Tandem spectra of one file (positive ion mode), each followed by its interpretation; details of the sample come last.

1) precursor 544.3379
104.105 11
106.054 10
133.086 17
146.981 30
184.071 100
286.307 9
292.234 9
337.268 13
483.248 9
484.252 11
Ion formula probably C28H51NO7P+. RT 6.6 min.
Peak assignments: 184.071 C9H12O4+•; 286.307 C18H40NO+

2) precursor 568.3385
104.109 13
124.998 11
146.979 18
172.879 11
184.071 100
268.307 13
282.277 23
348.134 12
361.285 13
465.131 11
Ion formula probably C30H51NO7P+. This scan alone may not settle the call. RT 6.6 min.
Peak assignments: 184.071 C5H15NO4P+; 282.277 C18H36NO+; 348.134 C15H25O7P+•

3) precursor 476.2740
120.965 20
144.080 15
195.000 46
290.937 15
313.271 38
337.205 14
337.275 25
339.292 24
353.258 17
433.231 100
Ion formula probably C21H44NNaO7P+. RT 6.8 min.
Peak assignments: 144.080 C10H10N+; 313.271 C19H37O3+; 433.231 C19H39NaO7P+ (loss of C2H5N)

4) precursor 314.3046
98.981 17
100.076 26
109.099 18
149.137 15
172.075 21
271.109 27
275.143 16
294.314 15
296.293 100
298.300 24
Ion formula probably C19H40NO2+. Some main peaks are unassigned, so the spectrum may be mixed. RT 6.8 min.

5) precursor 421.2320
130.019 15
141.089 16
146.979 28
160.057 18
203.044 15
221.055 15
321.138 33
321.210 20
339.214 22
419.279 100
Ion formula probably C18H39NaO7P+. This scan alone may not settle the call. Some main peaks are unassigned, so the spectrum may be mixed. RT 6.9 min.

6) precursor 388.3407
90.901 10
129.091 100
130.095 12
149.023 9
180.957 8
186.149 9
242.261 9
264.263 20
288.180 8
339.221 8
Ion formula probably C22H46NO4+. RT 7.0 min.
Peak assignments: 129.091 C7H13O2+; 186.149 C10H20NO2+

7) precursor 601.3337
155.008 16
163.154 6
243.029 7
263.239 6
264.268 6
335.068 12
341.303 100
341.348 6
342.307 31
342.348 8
A weak lead: LPI 18:0, C27H53O12P, [M+H]+. This scan alone may not settle the call. RT 7.0 min.
Peak assignments: 243.029 C13H7O5+; 341.303 C21H41O3+

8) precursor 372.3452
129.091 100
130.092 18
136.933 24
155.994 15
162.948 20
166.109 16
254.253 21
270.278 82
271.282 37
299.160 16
Ion formula probably C22H46NO3+. Some main peaks are unassigned, so the spectrum may be mixed. RT 7.0 min.

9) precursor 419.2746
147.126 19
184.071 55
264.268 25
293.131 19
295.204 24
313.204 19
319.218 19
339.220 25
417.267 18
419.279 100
No annotation. RT 7.1 min.

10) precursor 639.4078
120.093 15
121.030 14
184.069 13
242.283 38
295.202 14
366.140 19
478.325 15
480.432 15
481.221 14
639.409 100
Ion formula probably C33H60NaO10+. This ion alone may not settle the call. RT 7.2 min.

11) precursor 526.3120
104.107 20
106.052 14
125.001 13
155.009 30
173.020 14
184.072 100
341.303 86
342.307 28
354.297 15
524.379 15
A weak lead: LPS 18:0, C24H48NO9P, [M+H]+. RT 7.2 min.
Peak assignments: 104.107 C5H14NO+; 155.009 C3H8O5P+; 173.020 C3H10O6P+; 184.072 C5H15NO4P+; 341.303 C21H41O3+; 354.297 C21H40NO3+

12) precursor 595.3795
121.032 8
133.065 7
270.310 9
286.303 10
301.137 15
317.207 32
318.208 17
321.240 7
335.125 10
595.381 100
Ion formula probably C31H56NaO9+. This ion alone may not settle the call. RT 7.2 min.

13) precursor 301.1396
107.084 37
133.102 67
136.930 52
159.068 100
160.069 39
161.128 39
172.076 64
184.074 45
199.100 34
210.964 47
Small ions: 133.102 C10H13+. RT 7.2 min.

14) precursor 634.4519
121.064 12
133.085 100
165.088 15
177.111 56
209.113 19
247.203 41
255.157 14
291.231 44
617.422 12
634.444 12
Tentatively Nonoxynol-9, CCCCCCCCCc1ccc(OCCOCCOCCOCCOCCOCCOCCOCCOCCO)cc1 (C33H60O10, [M+NH4]+). RT 7.3 min.
Ranked candidates for C33H60O10 [M+NH4]+: Nonoxynol-9, CCCCCCCCCc1ccc(OCCOCCOCCOCCOCCOCCOCCOCCOCCO)cc1 50%; CCC(C)CCC(CC)c1ccc(OCCOCCOCCOCCOCCOCCOCCOCCOCCO)cc1 7%; CCC(C)CC(C)(CC)c1ccc(OCCOCCOCCOCCOCCOCCOCCOCCOCCO)cc1 6%; CCCCCCC(C)(C)c1ccc(OCCOCCOCCOCCOCCOCCOCCOCCOCCO)cc1 5%; other 32%
Peak assignments: 121.064 C8H9O+; 133.085 C6H13O3+; 177.111 C8H17O4+; 247.203 C17H27O+; 255.157 C14H23O4+; 291.231 C19H31O2+; 617.422 C33H61O10+ (loss of NH3); 634.444 C33H64NO10+ precursor

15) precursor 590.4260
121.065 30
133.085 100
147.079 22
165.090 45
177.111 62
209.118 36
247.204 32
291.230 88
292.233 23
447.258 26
Tentatively CCCCCCCCCc1ccc(OCCOCCOCCOCCOCCOCCOCCOCCO)cc1 or a related isomer (C31H56O9, [M+NH4]+). RT 7.3 min.
Ranked candidates for C31H56O9 [M+NH4]+: CCCCCCC(C)(C)c1ccc(OCCOCCOCCOCCOCCOCCOCCOCCO)cc1 19%; CCCCCCCCCc1ccc(OCCOCCOCCOCCOCCOCCOCCOCCO)cc1 19%; other 62%
Peak assignments: 121.065 C8H9O+; 147.079 C10H11O+; 165.090 C10H13O2+; 209.118 C12H17O3+; 247.204 C17H27O+; 291.230 C19H31O2+; 447.258 C22H39O9+

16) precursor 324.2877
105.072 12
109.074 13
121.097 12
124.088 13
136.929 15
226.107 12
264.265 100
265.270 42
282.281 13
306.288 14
Composition C20H38NO2+; not identified further. Some main peaks are unassigned, so the spectrum may be mixed. RT 7.3 min.

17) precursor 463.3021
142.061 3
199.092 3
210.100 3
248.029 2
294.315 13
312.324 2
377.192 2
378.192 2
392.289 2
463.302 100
Ion formula probably C25H44NaO6+. This ion alone may not settle the call. RT 7.3 min.

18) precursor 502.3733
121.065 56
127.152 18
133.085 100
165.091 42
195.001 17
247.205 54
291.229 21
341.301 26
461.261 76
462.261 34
Ion formula probably C27H52NO7+. RT 7.3 min.

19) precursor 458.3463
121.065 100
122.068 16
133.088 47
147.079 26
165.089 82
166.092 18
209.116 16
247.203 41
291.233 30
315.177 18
Ion formula probably C25H48NO6+. RT 7.3 min.
Peak assignments: 121.065 C8H9O+; 147.079 C10H11O+; 165.089 C10H13O2+; 209.116 C12H17O3+; 247.203 C17H27O+; 315.177 C16H27O6+

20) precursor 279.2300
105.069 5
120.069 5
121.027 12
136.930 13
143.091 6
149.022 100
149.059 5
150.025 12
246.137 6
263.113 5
Ion formula probably C18H31O2+. Some main peaks are unassigned, so the spectrum may be mixed. RT 7.3 min.

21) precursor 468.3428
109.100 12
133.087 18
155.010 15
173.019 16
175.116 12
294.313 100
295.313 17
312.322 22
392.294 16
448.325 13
Ion formula probably C23H51NO6P+. This scan alone may not settle the call. RT 7.4 min.

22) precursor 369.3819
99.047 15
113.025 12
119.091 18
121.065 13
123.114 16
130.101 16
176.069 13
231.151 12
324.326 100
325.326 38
C23H49N2O+; most likely C23H48N2O as [M+H]+. No structure assigned. Some main peaks are unassigned, so the spectrum may be mixed. RT 7.6 min.

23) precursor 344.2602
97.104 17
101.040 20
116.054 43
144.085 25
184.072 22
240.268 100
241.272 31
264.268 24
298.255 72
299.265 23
Neutral losses: CH2O2 to 298.255. RT 7.6 min.

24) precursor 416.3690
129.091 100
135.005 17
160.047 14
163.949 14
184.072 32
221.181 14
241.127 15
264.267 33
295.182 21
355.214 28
No confident match or formula. RT 7.7 min.

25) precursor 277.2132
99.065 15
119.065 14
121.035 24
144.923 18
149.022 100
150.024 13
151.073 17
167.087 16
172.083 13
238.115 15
Small ions: 99.065 C3H7N4+. RT 7.8 min.

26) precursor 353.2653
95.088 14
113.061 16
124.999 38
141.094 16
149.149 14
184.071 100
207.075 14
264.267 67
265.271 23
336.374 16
Unknown. RT 7.9 min.

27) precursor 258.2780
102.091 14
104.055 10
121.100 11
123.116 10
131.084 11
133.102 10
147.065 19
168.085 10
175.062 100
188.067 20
Small ions: 102.091 C5H12NO+. RT 7.9 min.

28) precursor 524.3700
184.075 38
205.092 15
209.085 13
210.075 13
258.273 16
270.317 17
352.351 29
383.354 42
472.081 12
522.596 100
Ion formula probably C26H55NO7P+. RT 8.1 min.

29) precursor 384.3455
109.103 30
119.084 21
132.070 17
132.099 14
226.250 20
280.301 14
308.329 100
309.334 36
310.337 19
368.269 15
Ion formula probably C23H46NO3+. Some main peaks are unassigned, so the spectrum may be mixed. RT 8.1 min.

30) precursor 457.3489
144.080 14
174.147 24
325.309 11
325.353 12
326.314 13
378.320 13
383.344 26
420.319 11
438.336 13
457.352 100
Neutral losses: C5H8O4 to 325.309. RT 8.1 min.

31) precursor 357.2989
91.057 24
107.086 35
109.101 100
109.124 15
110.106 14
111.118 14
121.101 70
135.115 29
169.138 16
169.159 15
Composition C21H41O4+; not identified further. Some main peaks are unassigned, so the spectrum may be mixed. RT 8.2 min.

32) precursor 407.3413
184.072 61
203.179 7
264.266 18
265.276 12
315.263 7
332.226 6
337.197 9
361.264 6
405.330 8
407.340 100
Not annotated. RT 8.3 min.

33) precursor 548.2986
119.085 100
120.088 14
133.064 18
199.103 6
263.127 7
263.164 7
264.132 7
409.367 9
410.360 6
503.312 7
Ion formula probably C34H38N5O2+. RT 8.4 min.
Peak assignments: 119.085 C9H11+; 133.064 C9H9O+; 263.127 C16H15N4+

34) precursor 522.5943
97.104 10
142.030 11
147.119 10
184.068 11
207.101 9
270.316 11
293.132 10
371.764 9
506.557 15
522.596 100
Ion formula probably C36H76N+. RT 8.4 min.

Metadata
Species: Homo sapiens
Mass spectrometer: maXis
Sample metadata: treatment: culture in medium at set pH; dose: pH 6.5; clinical group: cystic fibrosis; material: cystic fibrosis sputum
Data set: WinCF pH Experiment Dec 2015
Keywords: Cystic Fibrosis
